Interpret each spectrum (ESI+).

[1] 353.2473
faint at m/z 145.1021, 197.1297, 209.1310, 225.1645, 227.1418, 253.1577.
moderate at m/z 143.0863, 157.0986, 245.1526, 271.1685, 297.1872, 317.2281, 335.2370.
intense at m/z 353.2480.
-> Composition C24H33O2+; not identified further. A better scan would help confirm this. (p = 0.95). Retention time: 4.3 min.
Candidates for C24H32O2 [M+H]+, with the chance of each: C=CC1CC2=CC(=O)CCC2C2CCC3(CC)C(CCC34C=CCO4)C12 (0.06) | CCC1CC2=CC(=O)CCC2C2CCC3(C)C(C4CC4C34C=CCO4)C12 (0.04) | CCC12CCC3C4CCC(=O)C=C4CC(C)C3C1C1CC1C21C=CCO1 (0.03) | something else (0.87)
Peak formulas, by exact mass: 209.1310 C16H17+ | 225.1645 C17H21+ | 227.1418 C16H19O+ | 245.1526 C16H21O2+ | 253.1577 C18H21O+ | 271.1685 C18H23O2+ | 335.2370 C24H31O+ | 353.2480 C24H33O2+ (precursor)

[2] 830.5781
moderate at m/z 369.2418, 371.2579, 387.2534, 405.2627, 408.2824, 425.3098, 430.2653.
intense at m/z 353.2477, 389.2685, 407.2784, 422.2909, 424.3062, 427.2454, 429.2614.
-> Tentatively 3-alpha-7-beta-12-keto, CC(CCC(=O)O)C1CCC2C3C(O)CC4CC(O)CCC4(C)C3CC(=O)C12C (C24H38O5, [2M+NH4]+). Class: Steroids and steroid derivatives. This ion alone may not settle the call. (p = 0.53). Retention time: 4.4 min.
Peak formulas, by exact mass: 353.2477 C24H33O2+ | 369.2418 C24H33O3+ | 371.2579 C24H35O3+ | 387.2534 C24H35O4+ | 389.2685 C24H37O4+ | 405.2627 C24H37O5+ | 407.2784 C24H39O5+ | 422.2909 C24H40NO5+ | 424.3062 C24H42NO5+ | 427.2454 C26H35O5+ | 429.2614 C26H37O5+

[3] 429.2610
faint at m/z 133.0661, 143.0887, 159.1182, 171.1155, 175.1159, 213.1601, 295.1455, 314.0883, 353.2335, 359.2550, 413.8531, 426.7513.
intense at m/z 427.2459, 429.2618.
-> Composition C24H38NaO5+; not identified further. Retention time: 4.4 min.

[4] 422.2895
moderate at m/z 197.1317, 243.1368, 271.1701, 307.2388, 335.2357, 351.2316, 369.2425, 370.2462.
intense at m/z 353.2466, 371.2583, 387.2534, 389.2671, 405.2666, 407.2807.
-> Ion C24H40NO5+, likely [M+NH4]+ of C24H36O5; structure open. Retention time: 4.4 min.

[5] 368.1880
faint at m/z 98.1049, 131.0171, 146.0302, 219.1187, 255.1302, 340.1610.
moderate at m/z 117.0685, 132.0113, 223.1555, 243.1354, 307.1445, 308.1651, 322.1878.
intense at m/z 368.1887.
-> Best ion formula, uncertain: C19H30NO4S+. A better scan would help confirm this. Retention time: 4.4 min.

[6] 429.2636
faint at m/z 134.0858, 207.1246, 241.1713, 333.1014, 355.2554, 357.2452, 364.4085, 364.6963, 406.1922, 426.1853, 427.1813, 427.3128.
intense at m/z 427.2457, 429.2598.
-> Composition C24H38NaO5+; not identified further. A better scan would help confirm this. Retention time: 4.4 min.

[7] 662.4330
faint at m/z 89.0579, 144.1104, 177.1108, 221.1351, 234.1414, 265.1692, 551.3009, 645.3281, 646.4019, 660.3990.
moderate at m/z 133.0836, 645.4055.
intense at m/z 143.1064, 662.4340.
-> Composition C30H64NO14+; not identified further. A better scan would help confirm this. (p = 0.94). Retention time: 4.4 min.
Peak formulas, by exact mass: 143.1064 C8H15O2+ | 645.4055 C30H61O14+ | 646.4019 C29H60NO14+ | 662.4340 C30H64NO14+ (precursor)

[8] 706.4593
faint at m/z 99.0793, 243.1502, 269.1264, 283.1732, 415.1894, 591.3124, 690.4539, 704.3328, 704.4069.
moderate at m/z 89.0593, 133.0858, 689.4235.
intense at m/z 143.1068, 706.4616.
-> Best ion formula, uncertain: C32H68NO15+. A better scan would help confirm this. (p = 0.81). Retention time: 4.4 min.
Peak formulas, by exact mass: 89.0593 C4H9O2+ | 99.0793 C6H11O+ | 133.0858 C6H13O3+ | 143.1068 C8H15O2+ | 269.1264 C13H19NO5+• | 283.1732 C12H27O7+ | 706.4616 C32H68NO15+ (precursor)

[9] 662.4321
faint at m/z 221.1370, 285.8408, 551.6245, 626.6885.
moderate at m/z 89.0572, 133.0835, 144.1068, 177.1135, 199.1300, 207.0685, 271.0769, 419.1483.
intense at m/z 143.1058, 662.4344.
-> Best ion formula, uncertain: C30H64NO14+. (p = 0.53). Retention time: 4.4 min.
Peak formulas, by exact mass: 143.1058 C8H15O2+ | 221.1370 C10H21O5+ | 662.4344 C30H64NO14+ (precursor)

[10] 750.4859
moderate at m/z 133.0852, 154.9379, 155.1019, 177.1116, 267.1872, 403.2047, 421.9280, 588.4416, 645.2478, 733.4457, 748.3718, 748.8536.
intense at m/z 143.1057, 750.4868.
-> Best ion formula, uncertain: C34H72NO16+. A better scan would help confirm this. Retention time: 4.4 min.

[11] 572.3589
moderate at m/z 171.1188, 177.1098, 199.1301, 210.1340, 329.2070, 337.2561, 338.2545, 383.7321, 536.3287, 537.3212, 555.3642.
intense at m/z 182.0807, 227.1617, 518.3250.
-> Best ion formula, uncertain: C33H50NO7+. Retention time: 4.4 min.

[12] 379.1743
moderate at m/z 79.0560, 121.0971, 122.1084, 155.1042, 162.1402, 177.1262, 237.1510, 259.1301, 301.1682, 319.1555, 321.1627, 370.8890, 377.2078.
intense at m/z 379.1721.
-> Composition C18H28NaO7+; not identified further. A better scan would help confirm this. Retention time: 4.6 min.

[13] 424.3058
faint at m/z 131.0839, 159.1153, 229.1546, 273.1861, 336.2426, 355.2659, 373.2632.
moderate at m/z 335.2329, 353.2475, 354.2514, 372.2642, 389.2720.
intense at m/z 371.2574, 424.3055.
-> Composition C24H42NO5+; not identified further. Class: Steroids and steroid derivatives. A better scan would help confirm this. (p = 0.98). Retention time: 4.6 min.
Candidates for C24H38O5 [M+NH4]+, with the chance of each: 3-alpha-7-beta-12-keto, CC(CCC(=O)O)C1CCC2C3C(O)CC4CC(O)CCC4(C)C3CC(=O)C12C (0.24) | 7-Ketodeoxycholic acid, CC(CCC(=O)O)C1CCC2C3C(=O)CC4CC(O)CCC4(C)C3CC(O)C12C (0.18) | 3beta,7alpha,12alpha-Trihydroxychol-5-en-24-oic Acid, CC(CCC(=O)O)C1CCC2C3C(O)C=C4CC(O)CCC4(C)C3CC(O)C12C (0.05) | 3-Dehydrocholic acid, CC(CCC(=O)O)C1CCC2C3C(O)CC4CC(=O)CCC4(C)C3CC(O)C12C (0.04) | CC(CCC(=O)O)C1CCC2C3C(=O)CC4CCCC(O)C4(C)C3CC(O)C12C (0.03) | something else (0.46)
Peak formulas, by exact mass: 353.2475 C24H33O2+ | 371.2574 C24H35O3+ | 372.2642 C24H36O3+• | 424.3055 C24H42NO5+ (precursor)

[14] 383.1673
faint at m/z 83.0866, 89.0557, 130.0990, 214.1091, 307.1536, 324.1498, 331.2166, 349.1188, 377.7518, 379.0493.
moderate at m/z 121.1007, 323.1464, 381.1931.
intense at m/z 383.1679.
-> Best ion formula, uncertain: C17H28NaO8+. Retention time: 4.6 min.

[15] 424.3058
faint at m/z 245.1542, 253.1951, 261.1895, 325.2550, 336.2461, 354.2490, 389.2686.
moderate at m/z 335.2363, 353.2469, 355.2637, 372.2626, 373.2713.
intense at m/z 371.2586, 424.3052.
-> [M+NH4]+ of C24H38O5; probably 3-Dehydrocholic acid, CC(CCC(=O)O)C1CCC2C3C(O)CC4CC(=O)CCC4(C)C3CC(O)C12C or a near isomer. Class: Steroids and steroid derivatives. (p = 0.84). Retention time: 4.6 min.
Candidates for C24H38O5 [M+NH4]+, with the chance of each: 3-Dehydrocholic acid, CC(CCC(=O)O)C1CCC2C3C(O)CC4CC(=O)CCC4(C)C3CC(O)C12C (0.37) | something else (0.63)
Peak formulas, by exact mass: 335.2363 C24H31O+ | 353.2469 C24H33O2+ | 371.2586 C24H35O3+ | 424.3052 C24H42NO5+ (precursor)

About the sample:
Organism or sample type: Homo sapiens
Instrument: maXis
Preparation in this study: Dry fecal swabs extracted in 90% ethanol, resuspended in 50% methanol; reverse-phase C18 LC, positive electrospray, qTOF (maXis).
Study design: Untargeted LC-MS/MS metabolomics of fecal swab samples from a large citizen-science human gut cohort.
Clinical group: unhealthy (not otherwise specified)
Extract: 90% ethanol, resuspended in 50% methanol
Material: feces
Study: AmericanGut3K dataset
Tags: Fecal
